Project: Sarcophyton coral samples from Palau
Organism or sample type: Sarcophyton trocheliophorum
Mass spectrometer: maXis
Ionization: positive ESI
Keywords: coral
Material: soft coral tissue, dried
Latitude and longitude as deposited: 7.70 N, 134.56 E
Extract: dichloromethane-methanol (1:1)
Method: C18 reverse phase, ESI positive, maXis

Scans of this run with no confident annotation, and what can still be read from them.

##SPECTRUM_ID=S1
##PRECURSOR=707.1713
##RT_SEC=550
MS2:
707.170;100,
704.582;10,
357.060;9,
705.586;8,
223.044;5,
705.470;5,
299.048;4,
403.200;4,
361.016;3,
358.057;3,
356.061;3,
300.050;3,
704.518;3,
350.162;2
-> Unknown.

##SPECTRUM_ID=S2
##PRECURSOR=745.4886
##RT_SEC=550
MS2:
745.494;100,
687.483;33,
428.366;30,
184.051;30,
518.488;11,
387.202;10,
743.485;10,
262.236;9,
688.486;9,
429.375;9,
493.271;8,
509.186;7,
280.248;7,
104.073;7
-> Unknown.

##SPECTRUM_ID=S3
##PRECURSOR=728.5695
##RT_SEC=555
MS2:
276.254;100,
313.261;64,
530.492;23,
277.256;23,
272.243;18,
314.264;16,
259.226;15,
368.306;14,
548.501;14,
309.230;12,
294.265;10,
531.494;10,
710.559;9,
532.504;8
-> Probably HexCer 35:2;O3, C41H77NO9, as [M+H]+. Estimated probability 0.79.
Annotated peaks: 710.559 C41H76NO8+; 530.492 C35H64NO2+; 368.306 C26H40O+•; 309.230 C18H31NO3+•; 276.254 C15H34NO3+; 259.226 C15H31O3+

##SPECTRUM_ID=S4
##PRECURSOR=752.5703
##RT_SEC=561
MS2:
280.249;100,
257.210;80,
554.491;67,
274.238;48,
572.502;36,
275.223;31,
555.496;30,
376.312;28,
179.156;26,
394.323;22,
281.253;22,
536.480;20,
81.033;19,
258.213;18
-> By mass alone: 81.033 C5H5O+.

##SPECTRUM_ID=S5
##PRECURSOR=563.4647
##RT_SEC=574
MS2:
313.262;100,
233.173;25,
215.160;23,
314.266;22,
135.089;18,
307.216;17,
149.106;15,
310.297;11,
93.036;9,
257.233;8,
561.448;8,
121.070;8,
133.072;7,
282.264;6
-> Ranked ion formulas (unconfirmed): C30H63N2O7+ 0.64. If right, neutral C30H62N2O7, [M+H]+.

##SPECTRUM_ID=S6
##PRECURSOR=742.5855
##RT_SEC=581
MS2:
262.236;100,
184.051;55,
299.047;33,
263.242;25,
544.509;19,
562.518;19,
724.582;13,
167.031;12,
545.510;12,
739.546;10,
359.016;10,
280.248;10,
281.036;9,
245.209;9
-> Best ion formula, uncertain: C42H80NO9+. This scan alone may not settle the call.

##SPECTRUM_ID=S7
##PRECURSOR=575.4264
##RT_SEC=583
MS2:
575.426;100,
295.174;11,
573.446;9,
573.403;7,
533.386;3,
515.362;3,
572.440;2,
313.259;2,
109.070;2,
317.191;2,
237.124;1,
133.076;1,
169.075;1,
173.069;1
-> Not annotated.

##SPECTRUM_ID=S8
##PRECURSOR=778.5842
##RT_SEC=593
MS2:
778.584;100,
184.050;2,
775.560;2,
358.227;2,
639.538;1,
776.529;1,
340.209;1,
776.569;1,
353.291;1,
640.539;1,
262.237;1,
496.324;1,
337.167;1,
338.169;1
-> Best ion formula, uncertain: C43H81NNaO9+. This ion alone may not settle the call. Estimated probability 0.60.
Annotated peaks: 778.584 precursor; 640.539 C40H73NaO4+•; 496.324 C25H47NNaO7+; 340.209 C16H31NNaO5+; 262.237 C14H32NO3+

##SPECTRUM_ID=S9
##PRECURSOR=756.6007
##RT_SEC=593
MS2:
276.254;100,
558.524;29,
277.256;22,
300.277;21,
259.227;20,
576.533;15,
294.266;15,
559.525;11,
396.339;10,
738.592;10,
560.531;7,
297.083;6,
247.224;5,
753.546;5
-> Best ion formula, uncertain: C43H82NO9+. This scan alone may not settle the call. Estimated probability 0.73.
Annotated peaks: 558.524 C37H68NO2+; 396.339 C28H44O+•; 276.254 C15H34NO3+; 259.227 C15H31O3+

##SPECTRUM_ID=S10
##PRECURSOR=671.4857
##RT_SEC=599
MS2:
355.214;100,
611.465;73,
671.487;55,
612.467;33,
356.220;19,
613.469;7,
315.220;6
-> Best ion formula, uncertain: C39H68NaO7+.

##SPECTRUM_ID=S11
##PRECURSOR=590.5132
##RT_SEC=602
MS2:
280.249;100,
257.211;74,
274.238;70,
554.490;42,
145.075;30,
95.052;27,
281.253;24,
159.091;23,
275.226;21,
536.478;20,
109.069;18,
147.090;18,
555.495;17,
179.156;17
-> Precursor loses 2 H2O to 554.490.

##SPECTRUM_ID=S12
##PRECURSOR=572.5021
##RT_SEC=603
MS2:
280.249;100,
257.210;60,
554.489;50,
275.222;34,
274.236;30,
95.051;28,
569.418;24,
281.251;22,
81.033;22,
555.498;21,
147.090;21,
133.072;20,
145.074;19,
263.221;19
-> Precursor loses H2O to 554.489. By mass alone: 81.033 C5H5O+.

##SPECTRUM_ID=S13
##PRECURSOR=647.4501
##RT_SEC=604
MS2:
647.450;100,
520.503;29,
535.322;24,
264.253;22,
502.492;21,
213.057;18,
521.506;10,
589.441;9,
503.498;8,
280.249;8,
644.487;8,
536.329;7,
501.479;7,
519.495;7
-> Best ion formula, uncertain: C36H64NaO8+. This scan alone may not settle the call.

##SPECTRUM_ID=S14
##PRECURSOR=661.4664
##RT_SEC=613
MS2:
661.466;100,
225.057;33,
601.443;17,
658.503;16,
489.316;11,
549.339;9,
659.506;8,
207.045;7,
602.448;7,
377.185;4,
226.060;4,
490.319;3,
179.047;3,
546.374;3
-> Best ion formula, uncertain: C37H66NaO8+.

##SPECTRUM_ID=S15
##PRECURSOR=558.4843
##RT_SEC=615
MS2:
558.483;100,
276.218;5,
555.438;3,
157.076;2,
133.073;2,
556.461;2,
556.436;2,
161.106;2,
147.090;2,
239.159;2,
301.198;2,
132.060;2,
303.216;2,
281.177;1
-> By mass alone: 157.076 C10H9N2+.

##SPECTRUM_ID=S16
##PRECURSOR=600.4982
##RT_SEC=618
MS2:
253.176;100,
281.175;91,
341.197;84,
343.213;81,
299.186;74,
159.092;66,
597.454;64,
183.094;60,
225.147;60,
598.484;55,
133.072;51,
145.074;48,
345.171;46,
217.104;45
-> No annotation.

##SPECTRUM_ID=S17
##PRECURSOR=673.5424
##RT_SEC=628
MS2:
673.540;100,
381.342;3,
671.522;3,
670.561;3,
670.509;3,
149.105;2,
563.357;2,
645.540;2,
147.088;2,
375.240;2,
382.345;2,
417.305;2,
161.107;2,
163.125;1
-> Best ion formula, uncertain: C42H73O6+. This scan alone may not settle the call.

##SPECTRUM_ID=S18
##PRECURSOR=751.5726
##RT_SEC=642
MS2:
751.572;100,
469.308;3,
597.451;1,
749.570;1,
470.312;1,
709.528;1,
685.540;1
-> Ranked ion formulas (unconfirmed): C41H81N2NaO6P+ 0.13.

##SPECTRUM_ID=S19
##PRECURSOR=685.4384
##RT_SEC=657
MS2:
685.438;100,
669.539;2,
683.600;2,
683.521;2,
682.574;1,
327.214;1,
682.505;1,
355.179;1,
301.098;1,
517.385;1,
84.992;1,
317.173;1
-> Best ion formula, uncertain: C42H63NaO4P+. This ion alone may not settle the call.

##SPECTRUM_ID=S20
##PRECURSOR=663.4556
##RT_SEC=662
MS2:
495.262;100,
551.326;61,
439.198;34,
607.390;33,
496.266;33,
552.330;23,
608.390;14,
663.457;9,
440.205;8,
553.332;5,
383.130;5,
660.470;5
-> Ion formula C42H64O4P+; adduct and structure open. This scan alone may not settle the call.

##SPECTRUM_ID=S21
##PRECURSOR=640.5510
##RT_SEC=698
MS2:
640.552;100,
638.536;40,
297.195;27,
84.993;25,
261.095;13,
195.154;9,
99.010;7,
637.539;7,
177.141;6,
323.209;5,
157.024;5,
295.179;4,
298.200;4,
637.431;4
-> No annotation.

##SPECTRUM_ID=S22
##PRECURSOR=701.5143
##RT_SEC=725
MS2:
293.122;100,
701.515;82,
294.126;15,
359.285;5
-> Ranked ion formulas (unconfirmed): C39H74O8P+ 0.31; C38H73N2O7S+ 0.13.

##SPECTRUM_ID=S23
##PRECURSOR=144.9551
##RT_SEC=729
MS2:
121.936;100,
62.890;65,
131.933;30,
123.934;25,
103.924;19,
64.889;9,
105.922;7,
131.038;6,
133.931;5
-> Likely inorganic or metal-containing ion. Estimated probability 0.80.

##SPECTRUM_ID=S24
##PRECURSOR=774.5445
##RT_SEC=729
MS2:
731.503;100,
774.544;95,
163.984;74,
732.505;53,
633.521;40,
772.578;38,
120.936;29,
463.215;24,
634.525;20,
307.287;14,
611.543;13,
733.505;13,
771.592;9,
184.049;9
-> Best ion formula, uncertain: C43H78NNaO7P+. This ion alone may not settle the call.

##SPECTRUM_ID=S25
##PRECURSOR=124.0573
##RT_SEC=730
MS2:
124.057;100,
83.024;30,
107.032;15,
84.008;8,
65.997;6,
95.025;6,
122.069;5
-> No confident match or formula.

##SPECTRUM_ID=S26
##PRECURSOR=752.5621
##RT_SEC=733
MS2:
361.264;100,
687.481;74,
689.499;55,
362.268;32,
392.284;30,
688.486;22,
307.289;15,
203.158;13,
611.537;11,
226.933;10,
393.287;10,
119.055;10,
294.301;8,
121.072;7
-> Best ion formula, uncertain: C43H79NO7P+. This scan alone may not settle the call.

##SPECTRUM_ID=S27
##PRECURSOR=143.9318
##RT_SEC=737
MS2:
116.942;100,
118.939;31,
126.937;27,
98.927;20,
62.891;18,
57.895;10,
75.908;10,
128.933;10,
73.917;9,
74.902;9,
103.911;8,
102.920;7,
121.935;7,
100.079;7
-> Likely inorganic or metal-containing ion. Estimated probability 0.80.

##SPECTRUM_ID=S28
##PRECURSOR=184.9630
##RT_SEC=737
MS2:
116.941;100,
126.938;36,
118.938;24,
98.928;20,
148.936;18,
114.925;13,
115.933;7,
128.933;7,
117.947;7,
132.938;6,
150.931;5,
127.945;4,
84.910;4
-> Likely inorganic or metal-containing ion. Estimated probability 0.80.

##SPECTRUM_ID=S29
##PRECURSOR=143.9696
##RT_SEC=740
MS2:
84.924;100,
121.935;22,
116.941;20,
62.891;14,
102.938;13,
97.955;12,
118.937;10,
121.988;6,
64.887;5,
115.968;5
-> Likely inorganic or metal-containing ion. Estimated probability 0.80.
